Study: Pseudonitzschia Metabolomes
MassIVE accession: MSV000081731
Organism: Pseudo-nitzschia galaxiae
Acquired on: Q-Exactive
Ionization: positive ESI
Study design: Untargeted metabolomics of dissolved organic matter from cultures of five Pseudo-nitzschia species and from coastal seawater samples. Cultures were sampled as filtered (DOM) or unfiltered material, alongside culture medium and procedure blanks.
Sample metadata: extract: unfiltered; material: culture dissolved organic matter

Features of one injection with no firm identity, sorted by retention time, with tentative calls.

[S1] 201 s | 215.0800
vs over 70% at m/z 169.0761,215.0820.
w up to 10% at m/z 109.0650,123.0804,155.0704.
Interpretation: C12H11N2O2+; most likely C12H10N2O2 as [M+H]+. No structure assigned.
Assigned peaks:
- 215.0820: precursor
- 169.0761: C11H9N2+ (loss of CH2O2)

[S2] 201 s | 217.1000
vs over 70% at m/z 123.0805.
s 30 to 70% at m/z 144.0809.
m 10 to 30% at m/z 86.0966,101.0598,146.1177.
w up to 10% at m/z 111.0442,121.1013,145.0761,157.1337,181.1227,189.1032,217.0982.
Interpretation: Best ion formula, uncertain: C12H13N2O2+.
Assigned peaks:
- 217.0982: precursor
- 144.0809: C10H10N+ (loss of C2H3NO2)
- 123.0805: C8H11O+ (loss of C4H2N2O)
- 121.1013: C9H13+ (loss of C3N2O2)
- 111.0442: C6H7O2+ (loss of C6H6N2)
- 101.0598: C5H9O2+ (loss of C7H4N2)

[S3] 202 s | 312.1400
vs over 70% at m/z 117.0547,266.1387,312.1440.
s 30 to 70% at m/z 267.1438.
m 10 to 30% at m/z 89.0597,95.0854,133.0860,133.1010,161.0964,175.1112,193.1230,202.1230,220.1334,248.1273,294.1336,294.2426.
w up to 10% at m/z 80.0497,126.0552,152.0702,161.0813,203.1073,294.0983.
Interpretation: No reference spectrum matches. No confident formula. By mass alone: 133.1010 C10H13+, 133.0860 C6H13O3+, 126.0552 C6H8NO2+, 117.0547 C5H9O3+, 95.0854 C7H11+, 89.0597 C4H9O2+, 80.0497 C5H6N+. Possible markers: 133.0860 (polyethylene glycol unit).

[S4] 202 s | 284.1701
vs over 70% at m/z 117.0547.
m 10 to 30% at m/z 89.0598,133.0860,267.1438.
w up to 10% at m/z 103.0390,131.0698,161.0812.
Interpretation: Tentatively COC(=O)COCCOCCOCCOCCO (C11H22O7, [M+NH4]+). Likely class: Carboxylic acids and derivatives.
Assigned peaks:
- 267.1438: C11H23O7+ (loss of NH3)
- 133.0860: C6H13O3+ (loss of C5H13NO4)
- 117.0547: C5H9O3+ (loss of C6H17NO4)
- 89.0598: C4H9O2+ (loss of C7H17NO5)
Structure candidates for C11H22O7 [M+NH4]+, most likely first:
- COC(=O)COCCOCCOCCOCCO 0.69
- not listed 0.31

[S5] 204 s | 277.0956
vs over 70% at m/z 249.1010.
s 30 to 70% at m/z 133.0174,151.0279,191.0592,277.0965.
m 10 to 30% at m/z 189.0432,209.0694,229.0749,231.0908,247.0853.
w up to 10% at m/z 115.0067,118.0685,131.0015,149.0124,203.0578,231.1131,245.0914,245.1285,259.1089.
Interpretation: Likely calcium adduct ion: CaC10H21O6+.

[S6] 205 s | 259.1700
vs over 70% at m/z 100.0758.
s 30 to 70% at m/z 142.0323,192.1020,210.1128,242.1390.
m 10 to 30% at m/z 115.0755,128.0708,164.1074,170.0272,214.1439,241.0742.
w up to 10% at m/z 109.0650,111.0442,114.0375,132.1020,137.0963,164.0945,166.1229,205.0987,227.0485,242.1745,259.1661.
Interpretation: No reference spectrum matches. No confident formula. By mass alone: 115.0755 C6H11O2+, 111.0442 C6H7O2+.

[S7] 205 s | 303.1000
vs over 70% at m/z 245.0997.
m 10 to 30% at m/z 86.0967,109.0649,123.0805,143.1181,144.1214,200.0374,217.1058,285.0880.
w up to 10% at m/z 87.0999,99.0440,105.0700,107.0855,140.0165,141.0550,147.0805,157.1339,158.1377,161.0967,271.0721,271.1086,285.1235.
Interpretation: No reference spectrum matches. No confident formula. By mass alone: 143.1181 C7H15N2O+, 123.0805 C8H11O+, 109.0649 C7H9O+, 107.0855 C8H11+, 105.0700 C8H9+, 86.0967 C5H12N+.

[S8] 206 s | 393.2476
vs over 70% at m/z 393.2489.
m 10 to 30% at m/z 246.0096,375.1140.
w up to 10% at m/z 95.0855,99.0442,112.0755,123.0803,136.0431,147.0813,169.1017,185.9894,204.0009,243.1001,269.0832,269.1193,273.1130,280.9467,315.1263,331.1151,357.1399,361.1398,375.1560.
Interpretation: Composition C18H34N4NaO4+; not identified further. This ion alone may not settle the call.

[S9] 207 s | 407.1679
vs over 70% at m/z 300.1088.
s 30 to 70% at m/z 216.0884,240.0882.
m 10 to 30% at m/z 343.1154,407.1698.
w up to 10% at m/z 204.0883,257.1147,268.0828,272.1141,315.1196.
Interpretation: Best ion formula, uncertain: C16H32KO9+. This ion alone may not settle the call. Some main peaks are unassigned, so the spectrum may be mixed.

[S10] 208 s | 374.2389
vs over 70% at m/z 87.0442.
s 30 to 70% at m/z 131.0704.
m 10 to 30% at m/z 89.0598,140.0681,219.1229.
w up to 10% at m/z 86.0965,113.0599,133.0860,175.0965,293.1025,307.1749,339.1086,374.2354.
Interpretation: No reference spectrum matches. No confident formula. By mass alone: 133.0860 C6H13O3+, 131.0704 C6H11O3+, 113.0599 C6H9O2+, 89.0598 C4H9O2+, 87.0442 C4H7O2+, 86.0965 C5H12N+. Possible markers: 89.0598 (polyethylene glycol unit).

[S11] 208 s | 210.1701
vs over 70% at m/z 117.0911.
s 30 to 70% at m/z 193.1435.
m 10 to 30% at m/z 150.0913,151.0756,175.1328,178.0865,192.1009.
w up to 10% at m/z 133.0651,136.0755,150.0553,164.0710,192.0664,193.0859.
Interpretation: C9H24NO4+; most likely C9H20O4 as [M+NH4]+. No structure assigned. Likely class: Organooxygen compounds. This scan alone may not settle the call.
Assigned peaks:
- 193.1435: C9H21O4+ (loss of NH3)
- 175.1328: C9H19O3+ (loss of H2O + NH3)
- 117.0911: C6H13O2+ (loss of C3H11NO2)

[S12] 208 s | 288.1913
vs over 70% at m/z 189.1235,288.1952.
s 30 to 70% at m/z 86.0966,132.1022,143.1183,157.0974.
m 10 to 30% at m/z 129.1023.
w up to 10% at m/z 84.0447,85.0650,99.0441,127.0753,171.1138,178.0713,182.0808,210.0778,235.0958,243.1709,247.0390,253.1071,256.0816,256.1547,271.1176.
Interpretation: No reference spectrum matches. No confident formula. By mass alone: 157.0974 C7H13N2O2+, 143.1183 C7H15N2O+, 132.1022 C6H14NO2+, 129.1023 C6H13N2O+, 127.0753 C7H11O2+, 99.0441 C5H7O2+, 86.0966 C5H12N+, 85.0650 C5H9O+, 84.0447 C4H6NO+. Possible markers: 86.0966 (leucine or isoleucine immonium).

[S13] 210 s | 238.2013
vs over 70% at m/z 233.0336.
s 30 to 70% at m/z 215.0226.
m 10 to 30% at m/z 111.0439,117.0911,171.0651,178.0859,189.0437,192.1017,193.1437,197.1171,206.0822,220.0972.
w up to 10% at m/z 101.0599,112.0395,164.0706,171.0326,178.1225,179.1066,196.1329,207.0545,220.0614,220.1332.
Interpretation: Best ion formula, uncertain: C11H28NO4+.

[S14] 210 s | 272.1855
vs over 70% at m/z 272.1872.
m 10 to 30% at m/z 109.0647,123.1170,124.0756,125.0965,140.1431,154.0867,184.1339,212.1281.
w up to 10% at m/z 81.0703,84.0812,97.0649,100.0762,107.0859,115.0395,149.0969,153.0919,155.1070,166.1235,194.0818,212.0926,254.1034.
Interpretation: Best ion formula, uncertain: C14H26NO4+. This ion alone may not settle the call.
Assigned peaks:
- 272.1872: precursor
- 212.1281: C11H18NO3+ (loss of C3H8O)
- 184.1339: C10H18NO2+ (loss of C4H8O2)
- 166.1235: C10H16NO+ (loss of C4H10O3)
- 155.1070: C9H15O2+ (loss of C5H11NO2)
- 154.0867: C8H12NO2+ (loss of C6H14O2)
- 153.0919: C9H13O2+ (loss of C5H13NO2)
- 149.0969: C10H13O+ (loss of C4H13NO3)
- 125.0965: C8H13O+ (loss of C6H13NO3)
- 123.1170: C9H15+ (loss of C5H11NO4)
- 115.0395: C5H7O3+ (loss of C9H19NO)
- 109.0647: C7H9O+ (loss of C7H17NO3)
- 107.0859: C8H11+ (loss of C6H15NO4)
- 97.0649: C6H9O+ (loss of C8H17NO3)
- 81.0703: C6H9+ (loss of C8H17NO4)

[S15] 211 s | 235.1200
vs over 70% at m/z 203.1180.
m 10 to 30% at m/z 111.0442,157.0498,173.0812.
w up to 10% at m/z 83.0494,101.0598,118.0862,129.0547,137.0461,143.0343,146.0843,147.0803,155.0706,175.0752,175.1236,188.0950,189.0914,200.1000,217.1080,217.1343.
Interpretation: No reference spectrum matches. No confident formula. By mass alone: 173.0812 C8H13O4+, 101.0598 C5H9O2+.

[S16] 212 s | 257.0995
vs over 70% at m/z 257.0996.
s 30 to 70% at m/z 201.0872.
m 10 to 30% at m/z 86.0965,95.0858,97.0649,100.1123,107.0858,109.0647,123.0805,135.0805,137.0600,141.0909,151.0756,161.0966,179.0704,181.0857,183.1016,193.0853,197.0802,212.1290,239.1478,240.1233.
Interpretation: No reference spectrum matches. No confident formula. By mass alone: 141.0909 C8H13O2+, 107.0858 C8H11+, 97.0649 C6H9O+, 95.0858 C7H11+, 86.0965 C5H12N+. Possible markers: 86.0965 (leucine or isoleucine immonium).

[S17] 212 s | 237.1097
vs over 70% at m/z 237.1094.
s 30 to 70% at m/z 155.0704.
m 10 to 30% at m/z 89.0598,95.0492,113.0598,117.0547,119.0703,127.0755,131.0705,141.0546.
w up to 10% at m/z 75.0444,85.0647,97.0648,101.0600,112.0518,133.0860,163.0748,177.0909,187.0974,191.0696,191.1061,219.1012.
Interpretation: C11H18NaO4+; most likely C11H18O4 as [M+Na]+. No structure assigned.
Assigned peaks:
- 237.1094: precursor
- 187.0974: C9H15O4+ (loss of C2H3Na)
- 177.0909: C11H13O2+ (loss of H5NaO2)
- 163.0748: C10H11O2+ (loss of CH7NaO2)
- 155.0704: C8H11O3+ (loss of C3H7NaO)
- 141.0546: C7H9O3+ (loss of C4H9NaO)
- 133.0860: C6H13O3+ (loss of C5H5NaO)
- 131.0705: C6H11O3+ (loss of C5H7NaO)
- 127.0755: C7H11O2+ (loss of C4H7NaO2)
- 119.0703: C5H11O3+ (loss of C6H7NaO)
- 117.0547: C5H9O3+ (loss of C6H9NaO)
- 113.0598: C6H9O2+ (loss of C5H9NaO2)
- 101.0600: C5H9O2+ (loss of C6H9NaO2)
- 97.0648: C6H9O+ (loss of C5H9NaO3)
- 95.0492: C6H7O+ (loss of C5H11NaO3)
- 89.0598: C4H9O2+ (loss of C7H9NaO2)
- 85.0647: C5H9O+ (loss of C6H9NaO3)
- 75.0444: C3H7O2+ (loss of C8H11NaO2)

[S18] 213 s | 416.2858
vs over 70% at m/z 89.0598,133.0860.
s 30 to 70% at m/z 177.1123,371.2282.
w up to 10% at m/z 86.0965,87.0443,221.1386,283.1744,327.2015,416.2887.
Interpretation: C18H42NO9+; most likely C18H38O9 as [M+NH4]+. No structure assigned. Likely class: Organooxygen compounds.
Assigned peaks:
- 416.2887: precursor
- 371.2282: C16H35O9+ (loss of C2H7N)
- 327.2015: C14H31O8+ (loss of C4H11NO)
- 283.1744: C12H27O7+ (loss of C6H15NO2)
- 221.1386: C10H21O5+ (loss of C8H21NO4)
- 177.1123: C8H17O4+
- 133.0860: C6H13O3+
- 89.0598: C4H9O2+
- 87.0443: C4H7O2+
Structure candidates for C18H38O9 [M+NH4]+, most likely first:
- 3,6,9,12,15,18,21,24-octaoxahexacosan-1-ol, CCOCCOCCOCCOCCOCCOCCOCCOCCO 0.41
- not listed 0.59

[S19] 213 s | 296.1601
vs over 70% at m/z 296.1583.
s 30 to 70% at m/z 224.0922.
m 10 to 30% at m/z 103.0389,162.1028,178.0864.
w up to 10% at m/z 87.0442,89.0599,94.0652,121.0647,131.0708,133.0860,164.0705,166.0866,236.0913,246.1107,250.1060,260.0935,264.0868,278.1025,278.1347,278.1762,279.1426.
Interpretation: Reads as metal adduct ion.

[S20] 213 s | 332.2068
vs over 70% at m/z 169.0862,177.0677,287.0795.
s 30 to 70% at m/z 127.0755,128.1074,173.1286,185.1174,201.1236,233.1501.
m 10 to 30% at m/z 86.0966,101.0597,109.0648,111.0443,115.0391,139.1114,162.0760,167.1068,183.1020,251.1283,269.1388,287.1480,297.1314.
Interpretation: Best ion formula, uncertain: C16H30NO6+. This scan alone may not settle the call.
Assigned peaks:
- 269.1388: C14H21O5+ (loss of C2H9NO)
- 251.1283: C14H19O4+ (loss of C2H11NO2)
- 185.1174: C10H17O3+ (loss of C6H13NO3)
- 183.1020: C10H15O3+ (loss of C6H15NO3)
- 169.0862: C9H13O3+ (loss of C7H17NO3)
- 167.1068: C10H15O2+ (loss of C6H15NO4)
- 162.0760: C6H12NO4+ (loss of C10H18O2)
- 139.1114: C9H15O+ (loss of C7H15NO5)
- 127.0755: C7H11O2+
- 115.0391: C5H7O3+
- 111.0443: C6H7O2+
- 109.0648: C7H9O+
- 101.0597: C5H9O2+

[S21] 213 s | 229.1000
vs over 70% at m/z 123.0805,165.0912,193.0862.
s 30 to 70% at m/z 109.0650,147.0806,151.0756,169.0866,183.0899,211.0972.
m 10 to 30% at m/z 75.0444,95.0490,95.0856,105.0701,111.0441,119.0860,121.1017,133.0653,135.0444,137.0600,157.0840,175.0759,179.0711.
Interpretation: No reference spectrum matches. No confident formula. By mass alone: 165.0912 C10H13O2+, 151.0756 C9H11O2+, 137.0600 C8H9O2+, 123.0805 C8H11O+, 121.1017 C9H13+, 119.0860 C9H11+, 111.0441 C6H7O2+, 109.0650 C7H9O+, 105.0701 C8H9+, 95.0856 C7H11+, 95.0490 C6H7O+, 75.0444 C3H7O2+.

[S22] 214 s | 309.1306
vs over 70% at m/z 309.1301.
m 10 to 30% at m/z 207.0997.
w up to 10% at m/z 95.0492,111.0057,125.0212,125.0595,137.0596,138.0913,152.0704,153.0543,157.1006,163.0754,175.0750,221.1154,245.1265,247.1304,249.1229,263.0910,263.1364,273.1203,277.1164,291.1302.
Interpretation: C14H22NaO6+; most likely C14H22O6 as [M+Na]+. No structure assigned. This ion alone may not settle the call.
Assigned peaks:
- 309.1301: precursor
- 247.1304: C13H20NaO3+ (loss of CH2O3)
- 221.1154: C11H18NaO3+ (loss of C3H4O3)
- 207.0997: C10H16NaO3+ (loss of C4H6O3)
- 175.0750: C11H11O2+ (loss of C3H11NaO4)
- 163.0754: C10H11O2+ (loss of C4H11NaO4)
- 157.1006: C12H13+ (loss of C2H9NaO6)
- 153.0543: C8H9O3+ (loss of C6H13NaO3)
- 137.0596: C8H9O2+ (loss of C6H13NaO4)
- 125.0595: C7H9O2+ (loss of C7H13NaO4)
- 125.0212: C4H6NaO3+ (loss of C10H16O3)
- 111.0057: C3H4NaO3+ (loss of C11H18O3)
- 95.0492: C6H7O+
